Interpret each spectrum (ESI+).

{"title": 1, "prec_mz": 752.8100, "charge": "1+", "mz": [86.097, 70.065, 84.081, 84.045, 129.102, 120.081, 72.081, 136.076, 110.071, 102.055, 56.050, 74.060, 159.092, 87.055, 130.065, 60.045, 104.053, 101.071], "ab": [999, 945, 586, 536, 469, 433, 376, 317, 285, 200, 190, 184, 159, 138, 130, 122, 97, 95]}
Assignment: By mass alone: 159.092 C10H11N2+, 136.076 C8H10NO+, 130.065 C9H8N+, 129.102 C6H13N2O+, 120.081 C8H10N+, 110.071 C5H8N3+, 102.055 C4H8NO2+, 101.071 C4H9N2O+, 87.055 C3H7N2O+, 86.097 C5H12N+, 84.081 C5H10N+, 84.045 C4H6NO+, 74.060 C3H8NO+, 72.081 C4H10N+, 70.065 C4H8N+, 60.045 C2H6NO+, 56.050 C3H6N+. Eluted at 279 s.

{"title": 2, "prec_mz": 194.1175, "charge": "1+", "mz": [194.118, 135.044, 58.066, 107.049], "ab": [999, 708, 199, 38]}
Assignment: [M]+ of C11H16NO2; best candidate, uncertain: (4-carboxyphenyl)methyl-trimethylazanium, C[N+](C)(C)Cc1ccc(C(=O)O)cc1. Eluted at 300 s.
Structure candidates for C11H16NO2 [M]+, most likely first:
- (4-carboxyphenyl)methyl-trimethylazanium, C[N+](C)(C)Cc1ccc(C(=O)O)cc1 58%
- (3-carboxyphenyl)methyl-trimethylazanium, C[N+](C)(C)Cc1cccc(C(=O)O)c1 6%
- something else 36%
Assigned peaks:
- 58.066 C3H8N+ (loss of C8H8O2)
- 107.049 C7H7O+ (loss of C4H9NO)
- 135.044 C8H7O2+ (loss of C3H9N)
- 194.118 precursor

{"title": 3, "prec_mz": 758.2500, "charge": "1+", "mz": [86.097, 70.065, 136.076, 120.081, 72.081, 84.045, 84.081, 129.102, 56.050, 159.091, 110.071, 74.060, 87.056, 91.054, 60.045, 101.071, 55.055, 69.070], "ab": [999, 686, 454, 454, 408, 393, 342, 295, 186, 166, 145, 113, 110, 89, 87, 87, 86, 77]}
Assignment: By mass alone: 159.091 C10H11N2+, 136.076 C8H10NO+, 129.102 C6H13N2O+, 120.081 C8H10N+, 110.071 C5H8N3+, 101.071 C4H9N2O+, 91.054 C7H7+, 87.056 C3H7N2O+, 86.097 C5H12N+, 84.081 C5H10N+, 84.045 C4H6NO+, 74.060 C3H8NO+, 72.081 C4H10N+, 70.065 C4H8N+, 69.070 C5H9+, 60.045 C2H6NO+, 56.050 C3H6N+, 55.055 C4H7+. Eluted at 286 s.

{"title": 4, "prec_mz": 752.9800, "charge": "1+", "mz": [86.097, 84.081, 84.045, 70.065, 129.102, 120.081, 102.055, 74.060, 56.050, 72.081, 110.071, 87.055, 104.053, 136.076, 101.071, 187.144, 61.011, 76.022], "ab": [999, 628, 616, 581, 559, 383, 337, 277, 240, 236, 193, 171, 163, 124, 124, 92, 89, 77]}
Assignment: By mass alone: 136.076 C8H10NO+, 129.102 C6H13N2O+, 120.081 C8H10N+, 110.071 C5H8N3+, 102.055 C4H8NO2+, 101.071 C4H9N2O+, 87.055 C3H7N2O+, 86.097 C5H12N+, 84.081 C5H10N+, 84.045 C4H6NO+, 74.060 C3H8NO+, 72.081 C4H10N+, 70.065 C4H8N+, 56.050 C3H6N+. Eluted at 266 s.

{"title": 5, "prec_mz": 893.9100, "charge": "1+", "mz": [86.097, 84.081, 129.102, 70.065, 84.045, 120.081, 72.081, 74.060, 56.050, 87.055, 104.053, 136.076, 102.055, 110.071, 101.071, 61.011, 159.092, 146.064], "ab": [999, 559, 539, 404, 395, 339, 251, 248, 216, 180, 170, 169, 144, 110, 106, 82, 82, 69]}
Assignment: By mass alone: 159.092 C10H11N2+, 136.076 C8H10NO+, 129.102 C6H13N2O+, 120.081 C8H10N+, 110.071 C5H8N3+, 102.055 C4H8NO2+, 101.071 C4H9N2O+, 87.055 C3H7N2O+, 86.097 C5H12N+, 84.081 C5H10N+, 84.045 C4H6NO+, 74.060 C3H8NO+, 72.081 C4H10N+, 70.065 C4H8N+, 56.050 C3H6N+. Eluted at 283 s.

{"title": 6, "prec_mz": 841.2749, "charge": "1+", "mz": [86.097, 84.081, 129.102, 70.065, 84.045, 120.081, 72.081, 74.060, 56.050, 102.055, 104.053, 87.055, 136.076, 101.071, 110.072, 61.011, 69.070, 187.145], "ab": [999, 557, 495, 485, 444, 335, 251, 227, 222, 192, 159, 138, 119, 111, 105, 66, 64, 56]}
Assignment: By mass alone: 136.076 C8H10NO+, 129.102 C6H13N2O+, 120.081 C8H10N+, 110.072 C5H8N3+, 102.055 C4H8NO2+, 101.071 C4H9N2O+, 87.055 C3H7N2O+, 86.097 C5H12N+, 84.081 C5H10N+, 84.045 C4H6NO+, 74.060 C3H8NO+, 72.081 C4H10N+, 70.065 C4H8N+, 69.070 C5H9+, 56.050 C3H6N+. Eluted at 298 s.

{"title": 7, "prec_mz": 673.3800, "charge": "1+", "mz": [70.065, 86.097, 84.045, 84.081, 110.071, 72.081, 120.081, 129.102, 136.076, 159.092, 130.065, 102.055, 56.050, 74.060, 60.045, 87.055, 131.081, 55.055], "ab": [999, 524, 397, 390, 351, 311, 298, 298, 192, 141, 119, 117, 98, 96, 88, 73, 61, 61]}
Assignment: By mass alone: 159.092 C10H11N2+, 136.076 C8H10NO+, 131.081 C5H11N2O2+, 130.065 C9H8N+, 129.102 C6H13N2O+, 120.081 C8H10N+, 110.071 C5H8N3+, 102.055 C4H8NO2+, 87.055 C3H7N2O+, 86.097 C5H12N+, 84.081 C5H10N+, 84.045 C4H6NO+, 74.060 C3H8NO+, 72.081 C4H10N+, 70.065 C4H8N+, 60.045 C2H6NO+, 56.050 C3H6N+, 55.055 C4H7+. Tentative formulas, best first: C35H53N4O9+, score 0.09. Eluted at 267 s.

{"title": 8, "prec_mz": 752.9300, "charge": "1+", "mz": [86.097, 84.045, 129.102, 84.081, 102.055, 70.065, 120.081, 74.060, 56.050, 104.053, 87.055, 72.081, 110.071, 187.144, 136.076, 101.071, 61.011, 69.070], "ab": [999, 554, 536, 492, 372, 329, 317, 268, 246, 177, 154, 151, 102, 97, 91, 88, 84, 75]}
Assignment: By mass alone: 136.076 C8H10NO+, 129.102 C6H13N2O+, 120.081 C8H10N+, 110.071 C5H8N3+, 102.055 C4H8NO2+, 101.071 C4H9N2O+, 87.055 C3H7N2O+, 86.097 C5H12N+, 84.081 C5H10N+, 84.045 C4H6NO+, 74.060 C3H8NO+, 72.081 C4H10N+, 70.065 C4H8N+, 69.070 C5H9+, 56.050 C3H6N+. Eluted at 265 s.

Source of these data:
Source: Mus musculus
Mass spectrometer: Q Exactive
Extract: methanol-water (1:1)
Material: pancreas
Method: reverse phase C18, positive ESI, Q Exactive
Study: ABX 3D Mouse Plates 1-16
Accession: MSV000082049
